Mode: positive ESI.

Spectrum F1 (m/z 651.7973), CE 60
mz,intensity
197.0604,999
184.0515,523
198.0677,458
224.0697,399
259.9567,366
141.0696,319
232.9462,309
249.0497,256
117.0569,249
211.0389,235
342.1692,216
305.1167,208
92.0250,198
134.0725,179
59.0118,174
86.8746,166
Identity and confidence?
Ion formula C24H14Br3ClNO2S+; adduct and structure open. This scan alone may not settle the call. Estimated probability 0.98. Retention 8.5 min.
Peaks: m/z 59.0118 C2H3O2+; m/z 92.0250 C6H4O+•; m/z 117.0569 C8H7N+•; m/z 141.0696 C11H9+; m/z 197.0604 C13H9O2+; m/z 211.0389 C10H10ClNO2+•; m/z 224.0697 C14H10NO2+

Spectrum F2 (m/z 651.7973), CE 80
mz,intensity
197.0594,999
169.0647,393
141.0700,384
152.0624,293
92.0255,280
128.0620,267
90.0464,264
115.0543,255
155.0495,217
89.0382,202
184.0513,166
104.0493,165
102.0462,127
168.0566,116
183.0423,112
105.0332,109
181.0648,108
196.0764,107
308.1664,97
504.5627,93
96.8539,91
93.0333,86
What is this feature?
Ion formula C24H14Br3ClNO2S+; adduct and structure open. This scan alone may not settle the call. Estimated probability 0.98. Retention 8.5 min.
Peaks: m/z 89.0382 C7H5+; m/z 90.0464 C7H6+•; m/z 93.0333 C6H5O+; m/z 102.0462 C8H6+•; m/z 104.0493 C7H6N+; m/z 105.0332 C7H5O+; m/z 115.0543 C9H7+; m/z 128.0620 C10H8+•; m/z 141.0700 C11H9+; m/z 152.0624 C12H8+•; m/z 155.0495 C11H7O+; m/z 169.0647 C12H9O+; m/z 181.0648 C13H9O+; m/z 184.0513 C12H8O2+•; m/z 196.0764 C13H10NO+; m/z 197.0594 C13H9O2+

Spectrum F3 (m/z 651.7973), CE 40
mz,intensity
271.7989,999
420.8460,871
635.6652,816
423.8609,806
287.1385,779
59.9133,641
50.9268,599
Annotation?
Reads as inorganic or metal-containing ion. Estimated probability 0.65. Retention 8.5 min.

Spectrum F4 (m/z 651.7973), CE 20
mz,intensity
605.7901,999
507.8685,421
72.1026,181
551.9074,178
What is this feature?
Reads as inorganic or metal-containing ion. Estimated probability 0.65. Retention 8.5 min.

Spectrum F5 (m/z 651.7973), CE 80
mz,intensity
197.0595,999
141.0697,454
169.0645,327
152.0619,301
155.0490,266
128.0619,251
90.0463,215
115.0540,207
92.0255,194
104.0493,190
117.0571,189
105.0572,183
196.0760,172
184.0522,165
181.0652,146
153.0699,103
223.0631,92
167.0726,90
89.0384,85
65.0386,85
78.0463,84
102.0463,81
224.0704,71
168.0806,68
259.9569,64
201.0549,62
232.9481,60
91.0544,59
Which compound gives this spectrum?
Ion formula C24H14Br3ClNO2S+; adduct and structure open. This scan alone may not settle the call. Estimated probability 0.98. Retention 8.5 min.
Peaks: m/z 65.0386 C5H5+; m/z 89.0384 C7H5+; m/z 90.0463 C7H6+•; m/z 91.0544 C7H7+; m/z 104.0493 C7H6N+; m/z 105.0572 C7H7N+•; m/z 115.0540 C9H7+; m/z 117.0571 C8H7N+•; m/z 128.0619 C10H8+•; m/z 141.0697 C11H9+; m/z 152.0619 C12H8+•; m/z 153.0699 C12H9+; m/z 155.0490 C11H7O+; m/z 168.0806 C12H10N+; m/z 169.0645 C12H9O+; m/z 181.0652 C13H9O+; m/z 196.0760 C13H10NO+; m/z 197.0595 C13H9O2+; m/z 224.0704 C14H10NO2+

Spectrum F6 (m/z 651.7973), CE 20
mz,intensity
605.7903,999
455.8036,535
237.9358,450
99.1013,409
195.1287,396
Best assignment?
Reads as inorganic or metal-containing ion. Estimated probability 0.65. Retention 8.5 min.

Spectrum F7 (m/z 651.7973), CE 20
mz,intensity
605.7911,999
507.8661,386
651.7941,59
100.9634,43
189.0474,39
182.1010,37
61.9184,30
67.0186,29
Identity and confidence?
Reads as inorganic or metal-containing ion. Estimated probability 0.65. Retention 8.5 min.

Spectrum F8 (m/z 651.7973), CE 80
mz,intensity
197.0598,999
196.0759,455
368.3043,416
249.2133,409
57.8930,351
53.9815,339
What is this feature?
Ion formula C24H14Br3ClNO2S+; adduct and structure open. This scan alone may not settle the call. Much of the strong signal is not assigned to this ion. Retention 8.5 min.

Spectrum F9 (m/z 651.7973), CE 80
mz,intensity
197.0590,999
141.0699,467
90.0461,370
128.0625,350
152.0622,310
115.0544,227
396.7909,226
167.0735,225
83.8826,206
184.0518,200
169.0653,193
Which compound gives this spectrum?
Ion formula C24H14Br3ClNO2S+; adduct and structure open. This scan alone may not settle the call. Estimated probability 0.97. Retention 8.5 min.
Peaks: m/z 90.0461 C7H6+•; m/z 115.0544 C9H7+; m/z 128.0625 C10H8+•; m/z 141.0699 C11H9+; m/z 152.0622 C12H8+•; m/z 167.0735 C12H9N+•; m/z 169.0653 C12H9O+; m/z 197.0590 C13H9O2+

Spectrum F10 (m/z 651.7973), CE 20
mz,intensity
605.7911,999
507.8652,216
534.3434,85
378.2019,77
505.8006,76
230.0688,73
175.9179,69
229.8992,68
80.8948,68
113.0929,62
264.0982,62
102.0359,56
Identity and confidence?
Reads as inorganic or metal-containing ion. Estimated probability 0.65. Retention 8.5 min.

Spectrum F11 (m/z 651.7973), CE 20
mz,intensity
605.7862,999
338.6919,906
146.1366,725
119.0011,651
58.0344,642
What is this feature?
Ion formula C24H14Br3ClNO2S+; adduct and structure open. This scan alone may not settle the call. Much of the strong signal is not assigned to this ion. Retention 8.5 min.

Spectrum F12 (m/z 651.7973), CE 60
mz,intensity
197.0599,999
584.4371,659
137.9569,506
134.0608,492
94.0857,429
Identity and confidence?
Ion formula C24H14Br3ClNO2S+; adduct and structure open. This scan alone may not settle the call. Retention 8.5 min.

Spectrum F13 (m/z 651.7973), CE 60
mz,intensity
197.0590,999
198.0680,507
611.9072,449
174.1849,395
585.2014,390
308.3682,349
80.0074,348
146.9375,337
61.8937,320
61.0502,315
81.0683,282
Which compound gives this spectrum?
Ion formula C24H14Br3ClNO2S+; adduct and structure open. This scan alone may not settle the call. Much of the strong signal is not assigned to this ion. Retention 8.5 min.

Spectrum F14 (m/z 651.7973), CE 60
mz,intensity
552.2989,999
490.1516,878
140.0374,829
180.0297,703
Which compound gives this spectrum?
Ion formula C24H14Br3ClNO2S+; adduct and structure open. This scan alone may not settle the call. Much of the strong signal is not assigned to this ion. Retention 8.5 min.

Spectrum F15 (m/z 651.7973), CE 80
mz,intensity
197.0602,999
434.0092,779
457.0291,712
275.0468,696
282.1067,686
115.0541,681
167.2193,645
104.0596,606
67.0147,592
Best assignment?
Ion formula C24H14Br3ClNO2S+; adduct and structure open. This scan alone may not settle the call. Much of the strong signal is not assigned to this ion. Retention 8.5 min.

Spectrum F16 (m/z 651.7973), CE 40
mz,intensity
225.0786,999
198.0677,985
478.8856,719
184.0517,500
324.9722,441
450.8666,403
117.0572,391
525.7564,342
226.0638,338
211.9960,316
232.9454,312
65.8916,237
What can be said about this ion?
Ion formula C24H14Br3ClNO2S+; adduct and structure open. This scan alone may not settle the call. Retention 8.5 min.

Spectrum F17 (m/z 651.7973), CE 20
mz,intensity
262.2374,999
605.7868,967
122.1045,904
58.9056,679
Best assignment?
Ion formula C24H14Br3ClNO2S+; adduct and structure open. This scan alone may not settle the call. Much of the strong signal is not assigned to this ion. Retention 8.6 min.

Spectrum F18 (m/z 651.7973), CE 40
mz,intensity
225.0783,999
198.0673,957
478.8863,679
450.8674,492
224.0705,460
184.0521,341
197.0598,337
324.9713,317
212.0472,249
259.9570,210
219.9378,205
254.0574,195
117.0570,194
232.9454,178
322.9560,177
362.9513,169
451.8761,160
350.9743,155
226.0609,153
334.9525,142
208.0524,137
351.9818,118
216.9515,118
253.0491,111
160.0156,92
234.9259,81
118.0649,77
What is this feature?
Ion formula C24H14Br3ClNO2S+; adduct and structure open. Retention 8.5 min.

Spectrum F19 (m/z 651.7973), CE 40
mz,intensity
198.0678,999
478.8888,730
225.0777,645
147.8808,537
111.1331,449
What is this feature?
Ion formula C24H14Br3ClNO2S+; adduct and structure open. This scan alone may not settle the call. Retention 8.5 min.

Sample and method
Mass spectrometer: Thermo Q Exactive Orbitrap
Run type: standard
Material: 3,5,3',5'-L-tetraiodothyronine (T4)
Dose: 2nM
This injection: chromatography: Reversed phase; Merck Supelco Ascentis Express C18 (150 x 2.1mm,2.7um); standard: 2nM 3,5,3’5’-L-tetraiodothyronine
Study: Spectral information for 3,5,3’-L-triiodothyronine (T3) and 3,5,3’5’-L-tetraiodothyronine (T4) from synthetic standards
